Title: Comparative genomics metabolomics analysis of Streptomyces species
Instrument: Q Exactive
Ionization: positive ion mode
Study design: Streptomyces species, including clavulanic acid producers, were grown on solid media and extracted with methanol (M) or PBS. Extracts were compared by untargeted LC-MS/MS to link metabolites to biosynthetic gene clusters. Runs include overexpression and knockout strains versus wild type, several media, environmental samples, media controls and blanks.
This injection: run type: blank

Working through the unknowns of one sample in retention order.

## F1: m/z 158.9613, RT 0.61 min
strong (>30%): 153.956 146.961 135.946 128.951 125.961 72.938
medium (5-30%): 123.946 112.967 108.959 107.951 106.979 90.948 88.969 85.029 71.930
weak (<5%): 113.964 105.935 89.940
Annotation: Likely inorganic or metal-containing ion.

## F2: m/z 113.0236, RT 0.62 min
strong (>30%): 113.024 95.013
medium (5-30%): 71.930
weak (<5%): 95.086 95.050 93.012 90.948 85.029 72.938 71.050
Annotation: [M+H]+ of C5H4O3, probably 2-Furoic acid, O=C(O)c1ccco1.
Peak assignments: 113.024 = C5H5O3+ (precursor); 95.013 = C5H3O2+ (loss of H2O); 85.029 = C4H5O2+ (loss of CO)
Candidates for C5H4O3 [M+H]+, with the chance of each: 2-Furoic acid, O=C(O)c1ccco1: 81%; 3-Furoic acid, O=C(O)c1ccoc1: 3%; other: 16%

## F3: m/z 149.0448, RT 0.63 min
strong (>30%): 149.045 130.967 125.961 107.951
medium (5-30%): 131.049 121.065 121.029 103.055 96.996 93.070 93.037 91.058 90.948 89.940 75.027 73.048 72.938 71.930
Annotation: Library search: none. No formula scored well.

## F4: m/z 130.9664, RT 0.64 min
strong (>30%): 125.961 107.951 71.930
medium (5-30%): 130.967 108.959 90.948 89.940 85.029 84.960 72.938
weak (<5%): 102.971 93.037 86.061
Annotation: Likely inorganic or metal-containing ion.

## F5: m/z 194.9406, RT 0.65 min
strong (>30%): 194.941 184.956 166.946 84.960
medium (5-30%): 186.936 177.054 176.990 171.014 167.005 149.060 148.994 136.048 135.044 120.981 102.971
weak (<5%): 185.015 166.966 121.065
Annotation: Likely inorganic or metal-containing ion.

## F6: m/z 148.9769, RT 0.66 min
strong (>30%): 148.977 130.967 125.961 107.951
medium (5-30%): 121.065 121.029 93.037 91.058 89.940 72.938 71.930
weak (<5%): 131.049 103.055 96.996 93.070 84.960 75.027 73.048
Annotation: Reads as iron adduct ion (FeC2H7NO3+).

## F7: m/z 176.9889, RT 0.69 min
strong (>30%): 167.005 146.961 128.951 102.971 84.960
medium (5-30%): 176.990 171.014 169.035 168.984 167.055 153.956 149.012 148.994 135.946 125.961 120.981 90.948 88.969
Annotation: Likely inorganic or metal-containing ion.

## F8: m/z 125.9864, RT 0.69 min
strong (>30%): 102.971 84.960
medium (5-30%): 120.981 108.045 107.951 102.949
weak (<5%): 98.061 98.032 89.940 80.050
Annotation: Reads as calcium adduct ion (CaC3H4NO2+).

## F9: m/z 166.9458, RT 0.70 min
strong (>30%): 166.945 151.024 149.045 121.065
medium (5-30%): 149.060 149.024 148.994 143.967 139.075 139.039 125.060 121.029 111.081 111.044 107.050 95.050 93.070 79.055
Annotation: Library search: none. No formula scored well.

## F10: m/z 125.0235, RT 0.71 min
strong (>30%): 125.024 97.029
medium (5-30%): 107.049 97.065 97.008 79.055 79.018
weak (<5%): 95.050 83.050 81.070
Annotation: Tentative composition C6H5O3+.
Peak assignments: 125.024 = C6H5O3+ (precursor); 97.029 = C5H5O2+ (loss of CO); 79.018 = C5H3O+ (loss of CH2O2)
Candidates, with the chance of each: O=C1C=CC(O)=CC1=O as [M+H]+ (in silico): 8%; 2,5-Furandicarboxaldehyde, O=Cc1ccc(C=O)o1 as [M+H]+: 6%; cis,cis-muconic acid, O=C(O)C=CC=CC(=O)O as [M+H-H2O]+: 5%; 2-(5-oxofuran-2-ylidene)acetaldehyde, O=CC=C1C=CC(=O)O1 as [M+H]+: 3%; other: 78%

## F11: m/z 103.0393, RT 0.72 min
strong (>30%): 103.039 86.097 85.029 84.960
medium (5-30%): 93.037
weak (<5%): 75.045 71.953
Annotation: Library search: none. No formula scored well. Losses from the precursor: H2O to 85.029.

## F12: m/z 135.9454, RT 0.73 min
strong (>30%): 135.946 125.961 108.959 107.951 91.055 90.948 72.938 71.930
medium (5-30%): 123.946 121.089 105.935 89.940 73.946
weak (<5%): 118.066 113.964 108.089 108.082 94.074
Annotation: Likely inorganic or metal-containing ion.

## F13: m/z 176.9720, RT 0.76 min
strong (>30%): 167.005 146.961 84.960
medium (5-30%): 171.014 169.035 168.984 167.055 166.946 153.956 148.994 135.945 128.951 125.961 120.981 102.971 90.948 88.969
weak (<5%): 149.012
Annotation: Likely inorganic or metal-containing ion.

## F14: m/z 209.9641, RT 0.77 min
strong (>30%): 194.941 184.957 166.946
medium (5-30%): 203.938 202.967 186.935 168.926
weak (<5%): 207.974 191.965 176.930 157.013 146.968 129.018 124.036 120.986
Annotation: Likely inorganic or metal-containing ion.

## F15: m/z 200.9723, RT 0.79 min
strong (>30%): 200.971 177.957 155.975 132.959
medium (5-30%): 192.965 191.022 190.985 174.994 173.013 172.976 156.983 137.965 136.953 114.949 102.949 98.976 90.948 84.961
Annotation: Likely inorganic or metal-containing ion.

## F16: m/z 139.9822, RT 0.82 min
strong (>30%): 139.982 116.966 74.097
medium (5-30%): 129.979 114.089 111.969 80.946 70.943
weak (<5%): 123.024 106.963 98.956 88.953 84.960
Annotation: Likely inorganic or metal-containing ion.

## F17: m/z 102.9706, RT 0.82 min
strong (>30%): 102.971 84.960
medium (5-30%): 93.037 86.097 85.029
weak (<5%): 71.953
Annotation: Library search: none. No formula scored well. Losses from the precursor: H2O to 84.960.

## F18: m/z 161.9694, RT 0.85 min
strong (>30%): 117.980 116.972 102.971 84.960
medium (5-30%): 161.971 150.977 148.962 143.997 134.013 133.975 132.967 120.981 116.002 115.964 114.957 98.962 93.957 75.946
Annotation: Likely inorganic or metal-containing ion.

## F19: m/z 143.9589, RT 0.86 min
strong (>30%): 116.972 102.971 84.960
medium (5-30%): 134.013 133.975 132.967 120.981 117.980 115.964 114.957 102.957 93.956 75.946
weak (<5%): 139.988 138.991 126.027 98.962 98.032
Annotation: Likely inorganic or metal-containing ion.

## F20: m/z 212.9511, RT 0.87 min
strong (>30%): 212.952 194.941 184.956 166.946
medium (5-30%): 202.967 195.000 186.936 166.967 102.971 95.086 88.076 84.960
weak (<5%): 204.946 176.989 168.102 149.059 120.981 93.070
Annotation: Likely inorganic or metal-containing ion.

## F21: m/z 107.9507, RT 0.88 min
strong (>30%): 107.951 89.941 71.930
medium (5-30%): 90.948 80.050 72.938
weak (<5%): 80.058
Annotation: Likely inorganic or metal-containing ion.

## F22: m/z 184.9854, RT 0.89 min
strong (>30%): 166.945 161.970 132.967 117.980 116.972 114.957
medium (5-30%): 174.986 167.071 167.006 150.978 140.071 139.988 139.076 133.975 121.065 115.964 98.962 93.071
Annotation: Likely inorganic or metal-containing ion.

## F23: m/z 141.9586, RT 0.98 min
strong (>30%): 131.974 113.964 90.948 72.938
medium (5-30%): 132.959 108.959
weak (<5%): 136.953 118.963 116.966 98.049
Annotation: Likely inorganic or metal-containing ion.

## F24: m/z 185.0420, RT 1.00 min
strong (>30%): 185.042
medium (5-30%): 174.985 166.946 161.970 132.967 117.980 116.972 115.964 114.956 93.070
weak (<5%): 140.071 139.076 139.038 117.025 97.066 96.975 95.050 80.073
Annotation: Likely inorganic or metal-containing ion. A better scan would help confirm this.

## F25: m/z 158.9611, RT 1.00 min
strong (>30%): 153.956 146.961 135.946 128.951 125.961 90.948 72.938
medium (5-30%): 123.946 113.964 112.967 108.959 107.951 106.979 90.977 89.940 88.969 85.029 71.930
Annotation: Likely inorganic or metal-containing ion.
